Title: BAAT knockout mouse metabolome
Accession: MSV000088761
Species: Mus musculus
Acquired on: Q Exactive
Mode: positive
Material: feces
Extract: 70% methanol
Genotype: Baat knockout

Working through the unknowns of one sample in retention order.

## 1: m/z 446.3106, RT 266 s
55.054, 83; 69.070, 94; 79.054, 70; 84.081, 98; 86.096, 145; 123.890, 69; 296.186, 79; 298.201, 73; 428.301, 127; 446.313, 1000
Tentatively the lipid CAR 16:1;O3 (C23H43NO7, [M+H]+). A better scan would help confirm this. Confidence 0.72.
Assigned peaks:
- 55.054 C4H7+
- 69.070 C5H9+
- 79.054 C6H7+
- 84.081 C5H10N+
- 86.096 C5H12N+
- 298.201 C16H28NO4+
- 428.301 C23H42NO6+
- 446.313 precursor

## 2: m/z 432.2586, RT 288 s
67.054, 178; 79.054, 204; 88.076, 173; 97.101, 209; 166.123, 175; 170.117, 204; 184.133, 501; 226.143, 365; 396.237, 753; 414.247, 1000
Precursor loses 2 H2O to 396.237. Small ions: 170.117 C9H16NO2+, 166.123 C10H16NO+, 97.101 C7H13+, 88.076 C4H10NO+, 79.054 C6H7+, 67.054 C5H7+. No formula scored well. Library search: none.

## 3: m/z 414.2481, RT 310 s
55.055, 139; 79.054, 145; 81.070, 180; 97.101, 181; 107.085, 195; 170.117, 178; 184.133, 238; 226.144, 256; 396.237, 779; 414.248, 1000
Tentative composition C21H36NO7+. This spectrum alone may not be enough to confirm it. Confidence 0.57.
Assigned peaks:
- 55.055 C4H7+
- 79.054 C6H7+
- 81.070 C6H9+
- 97.101 C7H13+
- 107.085 C8H11+
- 170.117 C9H16NO2+
- 184.133 C10H18NO2+
- 226.144 C12H20NO3+
- 396.237 C21H34NO6+
- 414.248 precursor

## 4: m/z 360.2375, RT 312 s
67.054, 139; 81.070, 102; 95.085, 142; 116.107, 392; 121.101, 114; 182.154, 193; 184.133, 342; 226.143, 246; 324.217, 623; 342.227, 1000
C18H34NO6+; most likely C18H33NO6 as [M+H]+. No structure assigned. A better scan would help confirm this. Confidence 0.92.
Assigned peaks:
- 67.054 C5H7+
- 81.070 C6H9+
- 95.085 C7H11+
- 116.107 C6H14NO+
- 121.101 C9H13+
- 182.154 C11H20NO+
- 184.133 C10H18NO2+
- 226.143 C12H20NO3+
- 324.217 C18H30NO4+
- 342.227 C18H32NO5+

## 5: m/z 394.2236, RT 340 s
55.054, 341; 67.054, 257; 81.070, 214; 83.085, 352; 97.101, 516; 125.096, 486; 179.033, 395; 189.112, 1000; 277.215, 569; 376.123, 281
Small ions: 125.096 C8H13O+, 97.101 C7H13+, 83.085 C6H11+, 81.070 C6H9+, 67.054 C5H7+, 55.054 C4H7+. No formula scored well. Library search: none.

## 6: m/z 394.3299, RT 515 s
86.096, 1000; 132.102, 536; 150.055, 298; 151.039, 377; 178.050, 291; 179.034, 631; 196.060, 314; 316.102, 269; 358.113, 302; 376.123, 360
Tentatively the lipid FA 18:2 amide of leucine (C24H43NO3, [M+H]+). A better scan would help confirm this. Confidence 0.55.
Assigned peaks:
- 86.096 C5H12N+
- 132.102 C6H14NO2+
- 150.055 C8H8NO2+
- 151.039 C8H7O3+
